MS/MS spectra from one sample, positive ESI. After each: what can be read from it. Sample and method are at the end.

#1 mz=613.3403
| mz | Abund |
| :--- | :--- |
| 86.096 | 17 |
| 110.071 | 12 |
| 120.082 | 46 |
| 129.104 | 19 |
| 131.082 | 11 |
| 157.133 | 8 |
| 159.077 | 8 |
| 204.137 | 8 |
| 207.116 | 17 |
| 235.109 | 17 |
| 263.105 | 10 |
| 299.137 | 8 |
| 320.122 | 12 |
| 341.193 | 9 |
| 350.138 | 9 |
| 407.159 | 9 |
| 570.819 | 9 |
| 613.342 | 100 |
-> Fragments with one fitting formula: 131.082 C5H11N2O2+, 129.104 C6H13N2O+, 120.082 C8H10N+, 86.096 C5H12N+. Often a marker: 120.082 (phenylalanine immonium), 86.096 (leucine or isoleucine immonium); isomers are possible. Retention 3.4 min.

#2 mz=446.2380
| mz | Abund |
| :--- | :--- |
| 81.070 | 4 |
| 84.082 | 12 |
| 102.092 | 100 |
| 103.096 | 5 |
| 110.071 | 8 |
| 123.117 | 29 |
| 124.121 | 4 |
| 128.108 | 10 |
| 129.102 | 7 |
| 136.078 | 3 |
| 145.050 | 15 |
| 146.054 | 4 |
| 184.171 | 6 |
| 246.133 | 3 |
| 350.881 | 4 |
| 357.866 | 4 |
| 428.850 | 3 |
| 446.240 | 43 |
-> Best ion formula, uncertain: C21H36NO9+. Confidence 0.52. Retention 2.9 min.
Assigned peaks: m/z 446.240 C21H36NO9+ precursor | m/z 184.171 C11H22NO+ | m/z 145.050 C6H9O4+ | m/z 128.108 C7H14NO+ | m/z 123.117 C9H15+ | m/z 102.092 C5H12NO+ | m/z 84.082 C5H10N+ | m/z 81.070 C6H9+
Possible structures for C21H35NO9 [M+H]+ (probability): CC1(C)CC(OC(=O)CCC(=O)OCCOC(=O)CCC(=O)O)CC(C)(C)N1CCO (in silico) (0.21) | not listed (0.79)

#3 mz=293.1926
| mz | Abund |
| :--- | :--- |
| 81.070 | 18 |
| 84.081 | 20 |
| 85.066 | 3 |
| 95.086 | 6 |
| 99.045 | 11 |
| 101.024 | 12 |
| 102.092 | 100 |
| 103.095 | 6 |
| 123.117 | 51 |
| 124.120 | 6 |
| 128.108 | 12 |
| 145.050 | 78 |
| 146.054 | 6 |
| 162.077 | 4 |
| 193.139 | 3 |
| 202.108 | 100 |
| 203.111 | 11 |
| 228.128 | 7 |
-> Fragments with one fitting formula: 123.117 C9H15+, 95.086 C7H11+, 84.081 C5H10N+, 81.070 C6H9+. Often a marker: 84.081 (lysine or pipecolate immonium); isomers are possible. Retention 2.6 min.

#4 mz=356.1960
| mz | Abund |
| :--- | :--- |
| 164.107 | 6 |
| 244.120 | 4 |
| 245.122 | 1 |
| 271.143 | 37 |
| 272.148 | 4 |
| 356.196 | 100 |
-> C18H27N3NaO3+; most likely C18H27N3O3 as [M+Na]+. No structure assigned. Another ion of the same compound would help confirm this. Confidence 0.75. Retention 3.0 min.
Assigned peaks: m/z 356.196 C18H27N3NaO3+ precursor | m/z 244.120 C12H17N2NaO2+• | m/z 164.107 C10H14NO+ loss of C8H13N2NaO2

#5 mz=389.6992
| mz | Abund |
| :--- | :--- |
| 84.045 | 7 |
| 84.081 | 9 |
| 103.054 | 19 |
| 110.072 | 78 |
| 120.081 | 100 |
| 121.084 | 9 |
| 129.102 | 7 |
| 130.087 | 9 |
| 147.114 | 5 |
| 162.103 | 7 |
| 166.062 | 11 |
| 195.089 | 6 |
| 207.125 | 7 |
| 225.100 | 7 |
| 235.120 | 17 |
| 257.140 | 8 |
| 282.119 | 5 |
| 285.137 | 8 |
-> Fragments with one fitting formula: 130.087 C6H12NO2+, 120.081 C8H10N+, 103.054 C8H7+, 84.081 C5H10N+, 84.045 C4H6NO+. Often a marker: 120.081 (phenylalanine immonium); isomers are possible. Retention 3.0 min.

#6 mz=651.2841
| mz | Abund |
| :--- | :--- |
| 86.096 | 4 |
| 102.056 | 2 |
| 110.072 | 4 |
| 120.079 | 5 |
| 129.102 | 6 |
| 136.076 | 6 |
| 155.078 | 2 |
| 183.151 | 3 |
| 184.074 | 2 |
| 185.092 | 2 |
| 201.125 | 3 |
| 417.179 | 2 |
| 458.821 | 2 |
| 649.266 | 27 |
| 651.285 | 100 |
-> Fragments with one fitting formula: 102.056 C4H8NO2+, 86.096 C5H12N+. Retention 3.6 min.

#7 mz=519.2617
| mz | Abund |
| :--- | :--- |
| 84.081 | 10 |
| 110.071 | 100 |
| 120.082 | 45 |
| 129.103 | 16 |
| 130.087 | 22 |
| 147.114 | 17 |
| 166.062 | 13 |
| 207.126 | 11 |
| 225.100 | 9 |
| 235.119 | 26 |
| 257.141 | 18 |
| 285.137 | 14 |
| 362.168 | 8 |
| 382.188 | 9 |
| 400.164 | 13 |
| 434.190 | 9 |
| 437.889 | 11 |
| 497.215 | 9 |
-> Fragments with one fitting formula: 129.103 C6H13N2O+, 120.082 C8H10N+, 84.081 C5H10N+. Often a marker: 120.082 (phenylalanine immonium); isomers are possible. Retention 3.0 min.

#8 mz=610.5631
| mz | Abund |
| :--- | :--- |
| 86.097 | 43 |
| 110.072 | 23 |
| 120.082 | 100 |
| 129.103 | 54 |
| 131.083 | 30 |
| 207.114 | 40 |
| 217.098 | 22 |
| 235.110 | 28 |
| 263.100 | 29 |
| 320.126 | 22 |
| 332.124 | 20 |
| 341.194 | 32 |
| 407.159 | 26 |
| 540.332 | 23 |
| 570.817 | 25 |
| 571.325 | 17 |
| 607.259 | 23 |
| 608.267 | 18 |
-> Fragments with one fitting formula: 129.103 C6H13N2O+, 120.082 C8H10N+, 86.097 C5H12N+. Often a marker: 120.082 (phenylalanine immonium), 86.097 (leucine or isoleucine immonium); isomers are possible. Retention 3.4 min.

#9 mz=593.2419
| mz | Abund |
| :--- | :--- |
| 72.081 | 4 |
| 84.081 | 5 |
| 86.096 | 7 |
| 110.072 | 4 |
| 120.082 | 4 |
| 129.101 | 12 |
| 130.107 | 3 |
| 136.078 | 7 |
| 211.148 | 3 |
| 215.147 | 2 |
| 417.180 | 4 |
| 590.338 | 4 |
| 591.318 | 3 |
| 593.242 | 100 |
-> Fragments with one fitting formula: 120.082 C8H10N+, 86.096 C5H12N+, 84.081 C5H10N+, 72.081 C4H10N+. Often a marker: 120.082 (phenylalanine immonium), 86.096 (leucine or isoleucine immonium), 84.081 (lysine or pipecolate immonium); isomers are possible. Retention 3.3 min.

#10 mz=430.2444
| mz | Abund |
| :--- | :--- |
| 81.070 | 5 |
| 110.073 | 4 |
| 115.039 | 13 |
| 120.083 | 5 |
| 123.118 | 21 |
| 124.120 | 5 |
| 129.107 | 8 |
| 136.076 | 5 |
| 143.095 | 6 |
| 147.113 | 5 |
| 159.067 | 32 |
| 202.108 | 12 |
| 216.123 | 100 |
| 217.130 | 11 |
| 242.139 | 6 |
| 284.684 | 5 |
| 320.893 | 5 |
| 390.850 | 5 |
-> [M+H]+ of C21H35NO8, probably COC(=O)CCC(=O)OCCN1C(C)(C)CC(OC(=O)CCC(=O)OC)CC1(C)C. Confidence 0.76. Retention 3.4 min.
Assigned peaks: m/z 242.139 C12H20NO4+ loss of C9H16O4 | m/z 216.123 C10H18NO4+ | m/z 202.108 C9H16NO4+ | m/z 136.076 C8H10NO+ | m/z 123.118 C9H15+ | m/z 115.039 C5H7O3+ | m/z 81.070 C6H9+
Possible structures for C21H35NO8 [M+H]+ (probability): COC(=O)CCC(=O)OCCN1C(C)(C)CC(OC(=O)CCC(=O)OC)CC1(C)C (0.76) | not listed (0.24)

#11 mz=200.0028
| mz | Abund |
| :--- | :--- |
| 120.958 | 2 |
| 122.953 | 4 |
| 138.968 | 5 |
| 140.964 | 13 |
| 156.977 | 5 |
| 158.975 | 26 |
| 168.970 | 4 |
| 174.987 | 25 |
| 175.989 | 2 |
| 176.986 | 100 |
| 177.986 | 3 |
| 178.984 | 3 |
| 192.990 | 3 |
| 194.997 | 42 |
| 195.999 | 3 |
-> Likely inorganic or metal-containing ion. Confidence 0.80. Retention 3.2 min.

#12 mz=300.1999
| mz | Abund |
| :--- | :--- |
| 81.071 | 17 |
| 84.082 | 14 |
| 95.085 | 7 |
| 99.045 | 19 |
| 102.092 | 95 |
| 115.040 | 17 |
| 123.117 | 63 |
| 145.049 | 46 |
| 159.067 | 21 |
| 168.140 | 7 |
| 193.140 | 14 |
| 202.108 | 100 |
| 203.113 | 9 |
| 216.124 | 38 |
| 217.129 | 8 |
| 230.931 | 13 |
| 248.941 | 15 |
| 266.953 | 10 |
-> Reads as magnesium adduct ion (MgC12H31NO4Na+). Confidence 0.56. Retention 3.0 min.

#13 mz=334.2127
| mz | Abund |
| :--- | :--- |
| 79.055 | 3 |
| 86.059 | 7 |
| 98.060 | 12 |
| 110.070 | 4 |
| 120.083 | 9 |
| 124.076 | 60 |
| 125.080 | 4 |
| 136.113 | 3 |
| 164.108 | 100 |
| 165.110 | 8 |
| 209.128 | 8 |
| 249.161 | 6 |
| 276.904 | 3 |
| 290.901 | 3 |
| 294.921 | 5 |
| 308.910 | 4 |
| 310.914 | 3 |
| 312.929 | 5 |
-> C18H28N3O3+; most likely C18H27N3O3 as [M+H]+. No structure assigned. Confidence 0.89. Retention 3.1 min.
Assigned peaks: m/z 249.161 C14H21N2O2+ loss of C4H7NO | m/z 209.128 C11H17N2O2+ loss of C7H11NO | m/z 164.108 C10H14NO+ loss of C8H14N2O2 | m/z 124.076 C7H10NO+ | m/z 98.060 C5H8NO+ | m/z 86.059 C4H8NO+
Possible structures for C18H27N3O3 [M+H]+ (probability): O=C1CCCN1C=CCC(CCN1CCCC1=O)N1CCCC1=O (in silico) (0.07) | O=C1CCCN1C1CC(N2CCCC2=O)CC(N2CCCC2=O)C1 (in silico) (0.03) | not listed (0.90)

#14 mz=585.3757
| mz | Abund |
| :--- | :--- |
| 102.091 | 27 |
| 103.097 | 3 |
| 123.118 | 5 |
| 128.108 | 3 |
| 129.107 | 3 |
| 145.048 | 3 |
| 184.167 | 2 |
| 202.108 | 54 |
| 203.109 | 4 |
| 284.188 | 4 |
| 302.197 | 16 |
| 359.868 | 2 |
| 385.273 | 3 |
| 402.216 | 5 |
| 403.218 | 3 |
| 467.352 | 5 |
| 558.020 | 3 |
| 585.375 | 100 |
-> C30H53N2O9+; most likely C30H52N2O9 as [M+H]+. No structure assigned. Confidence 0.72. Retention 2.6 min.
Assigned peaks: m/z 585.375 C30H53N2O9+ precursor | m/z 467.352 C26H47N2O5+ loss of C4H6O4 | m/z 402.216 C19H32NO8+ loss of C11H21NO | m/z 385.273 C20H37N2O5+ | m/z 302.197 C15H28NO5+ | m/z 284.188 C15H26NO4+ | m/z 202.108 C9H16NO4+ | m/z 128.108 C7H14NO+ | m/z 123.118 C9H15+ | m/z 102.091 C5H12NO+

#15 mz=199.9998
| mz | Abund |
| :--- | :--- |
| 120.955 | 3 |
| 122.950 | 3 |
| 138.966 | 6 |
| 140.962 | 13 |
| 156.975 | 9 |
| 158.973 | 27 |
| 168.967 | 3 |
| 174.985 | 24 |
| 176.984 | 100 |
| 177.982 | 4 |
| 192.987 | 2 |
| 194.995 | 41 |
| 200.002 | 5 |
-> Likely inorganic or metal-containing ion. Confidence 0.80. Retention 3.2 min.

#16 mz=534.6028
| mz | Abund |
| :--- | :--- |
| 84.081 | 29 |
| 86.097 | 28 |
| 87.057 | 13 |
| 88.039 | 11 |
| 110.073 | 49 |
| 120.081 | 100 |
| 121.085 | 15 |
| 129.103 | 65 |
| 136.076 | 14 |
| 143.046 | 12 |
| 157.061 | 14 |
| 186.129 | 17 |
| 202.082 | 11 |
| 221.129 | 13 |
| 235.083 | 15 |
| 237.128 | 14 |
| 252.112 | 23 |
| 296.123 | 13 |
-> Fragments with one fitting formula: 157.061 C6H9N2O3+, 129.103 C6H13N2O+, 120.081 C8H10N+, 88.039 C3H6NO2+, 86.097 C5H12N+, 84.081 C5H10N+. Often a marker: 120.081 (phenylalanine immonium), 84.081 (lysine or pipecolate immonium); isomers are possible. Retention 3.3 min.

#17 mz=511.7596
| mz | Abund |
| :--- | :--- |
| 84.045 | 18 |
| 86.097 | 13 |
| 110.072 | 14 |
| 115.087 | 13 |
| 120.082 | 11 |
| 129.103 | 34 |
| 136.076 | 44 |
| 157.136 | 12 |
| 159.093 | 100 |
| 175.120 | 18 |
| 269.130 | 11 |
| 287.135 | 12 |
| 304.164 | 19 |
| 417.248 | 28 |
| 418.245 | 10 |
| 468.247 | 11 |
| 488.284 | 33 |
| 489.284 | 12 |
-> Fragments with one fitting formula: 120.082 C8H10N+, 115.087 C5H11N2O+, 86.097 C5H12N+, 84.045 C4H6NO+. Often a marker: 84.045 (glutamate or glutamine fragment); isomers are possible. Retention 3.1 min.

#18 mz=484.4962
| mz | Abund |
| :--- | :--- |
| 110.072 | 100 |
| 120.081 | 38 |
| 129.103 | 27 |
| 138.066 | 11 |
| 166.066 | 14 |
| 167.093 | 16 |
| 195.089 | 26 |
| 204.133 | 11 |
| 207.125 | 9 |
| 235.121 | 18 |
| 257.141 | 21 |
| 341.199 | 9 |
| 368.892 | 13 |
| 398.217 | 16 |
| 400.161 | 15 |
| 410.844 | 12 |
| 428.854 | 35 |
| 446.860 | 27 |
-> Unknown. Retention 2.8 min.

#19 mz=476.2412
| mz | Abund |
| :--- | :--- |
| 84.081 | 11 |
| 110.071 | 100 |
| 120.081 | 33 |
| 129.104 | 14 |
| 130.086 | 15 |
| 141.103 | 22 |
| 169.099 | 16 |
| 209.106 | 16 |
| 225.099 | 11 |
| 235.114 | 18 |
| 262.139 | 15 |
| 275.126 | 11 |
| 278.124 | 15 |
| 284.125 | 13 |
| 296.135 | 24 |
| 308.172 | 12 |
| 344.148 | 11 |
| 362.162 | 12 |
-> Fragments with one fitting formula: 141.103 C7H13N2O+, 129.104 C6H13N2O+, 120.081 C8H10N+, 110.071 C5H8N3+, 84.081 C5H10N+. Often a marker: 120.081 (phenylalanine immonium), 110.071 (histidine immonium); isomers are possible. Retention 2.8 min.

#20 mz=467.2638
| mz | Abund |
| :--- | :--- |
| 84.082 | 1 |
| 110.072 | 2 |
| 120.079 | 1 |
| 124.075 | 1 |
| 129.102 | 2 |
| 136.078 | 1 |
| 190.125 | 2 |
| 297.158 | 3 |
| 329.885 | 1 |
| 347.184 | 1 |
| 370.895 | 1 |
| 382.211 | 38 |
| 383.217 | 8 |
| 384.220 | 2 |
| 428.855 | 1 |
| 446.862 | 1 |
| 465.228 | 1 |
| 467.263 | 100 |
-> Best ion formula, uncertain: C24H36N4NaO4+. Confidence 0.62. Retention 3.3 min.
Assigned peaks: m/z 467.263 C24H36N4NaO4+ precursor | m/z 383.217 C20H30N3NaO3+• | m/z 382.211 C20H29N3NaO3+ loss of C4H7NO | m/z 129.102 C6H13N2O+ | m/z 110.072 C5H8N3+
Possible structures for C24H36N4O4 [M+Na]+ (probability): CCCNC(=O)N(C)CC1Oc2ncc(C3=CCCC3)cc2C(=O)N(C(C)CO)CC1C (0.10) | CC(C)NC(=O)N1CCC(CC(=O)O)C(CCN2CC3CC(C2)c2cccc(=O)n2C3)C1 (0.04) | CC(C)NC(=O)N(C)CC1Oc2ccc(NC(=O)C3CC3)cc2C(=O)N(C(C)C)CC1C (in silico) (0.03) | not listed (0.83)

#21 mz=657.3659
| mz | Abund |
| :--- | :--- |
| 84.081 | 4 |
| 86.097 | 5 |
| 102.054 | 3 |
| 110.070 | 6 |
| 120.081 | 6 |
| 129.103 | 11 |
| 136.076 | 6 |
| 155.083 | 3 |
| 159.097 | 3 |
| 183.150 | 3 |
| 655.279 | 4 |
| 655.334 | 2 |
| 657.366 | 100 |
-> Fragments with one fitting formula: 120.081 C8H10N+, 86.097 C5H12N+, 84.081 C5H10N+. Often a marker: 120.081 (phenylalanine immonium), 86.097 (leucine or isoleucine immonium), 84.081 (lysine or pipecolate immonium); isomers are possible. Retention 3.5 min.

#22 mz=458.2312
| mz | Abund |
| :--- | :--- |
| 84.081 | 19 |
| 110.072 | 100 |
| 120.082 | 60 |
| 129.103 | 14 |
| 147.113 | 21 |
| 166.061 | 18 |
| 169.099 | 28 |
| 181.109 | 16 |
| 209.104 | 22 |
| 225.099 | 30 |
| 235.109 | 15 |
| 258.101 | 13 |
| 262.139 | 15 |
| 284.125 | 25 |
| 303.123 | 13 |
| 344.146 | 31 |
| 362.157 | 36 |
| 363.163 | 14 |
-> Fragments with one fitting formula: 147.113 C6H15N2O2+, 120.082 C8H10N+, 84.081 C5H10N+. Often a marker: 120.082 (phenylalanine immonium), 84.081 (lysine or pipecolate immonium); isomers are possible. Retention 2.8 min.

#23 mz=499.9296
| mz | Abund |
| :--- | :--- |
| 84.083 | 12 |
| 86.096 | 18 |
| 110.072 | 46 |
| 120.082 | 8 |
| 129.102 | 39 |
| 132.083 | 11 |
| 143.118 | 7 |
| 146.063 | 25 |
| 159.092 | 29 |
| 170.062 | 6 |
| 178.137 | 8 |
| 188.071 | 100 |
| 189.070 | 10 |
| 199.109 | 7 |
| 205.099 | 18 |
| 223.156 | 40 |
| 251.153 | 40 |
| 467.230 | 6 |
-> Fragments with one fitting formula: 159.092 C10H11N2+, 120.082 C8H10N+, 86.096 C5H12N+. Often a marker: 159.092 (tryptophan immonium), 86.096 (leucine or isoleucine immonium); isomers are possible. Retention 3.5 min.

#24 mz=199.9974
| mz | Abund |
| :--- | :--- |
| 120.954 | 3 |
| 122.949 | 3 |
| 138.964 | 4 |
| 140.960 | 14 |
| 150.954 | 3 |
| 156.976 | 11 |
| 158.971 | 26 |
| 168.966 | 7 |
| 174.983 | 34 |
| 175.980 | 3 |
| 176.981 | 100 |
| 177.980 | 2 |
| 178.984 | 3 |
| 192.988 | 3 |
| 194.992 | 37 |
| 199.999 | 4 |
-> Likely inorganic or metal-containing ion. Confidence 0.80. Retention 2.7 min.

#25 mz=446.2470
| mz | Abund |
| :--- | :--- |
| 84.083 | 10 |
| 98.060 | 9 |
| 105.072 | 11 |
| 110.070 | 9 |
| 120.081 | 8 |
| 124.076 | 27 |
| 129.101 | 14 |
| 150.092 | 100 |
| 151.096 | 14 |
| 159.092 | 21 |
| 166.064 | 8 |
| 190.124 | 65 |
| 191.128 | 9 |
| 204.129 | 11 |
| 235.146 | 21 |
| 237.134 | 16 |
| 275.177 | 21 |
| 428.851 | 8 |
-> Fragments with one fitting formula: 159.092 C10H11N2+, 120.081 C8H10N+. Often a marker: 159.092 (tryptophan immonium); isomers are possible. Retention 3.5 min.

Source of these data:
Sample origin: Mus musculus
MS platform: impact
Preparation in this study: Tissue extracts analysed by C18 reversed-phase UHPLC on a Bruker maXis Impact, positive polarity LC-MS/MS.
Treatment: Trichomonas colonization
Method: C18 RP-UHPLC positive maXis Impact
Material: cervix
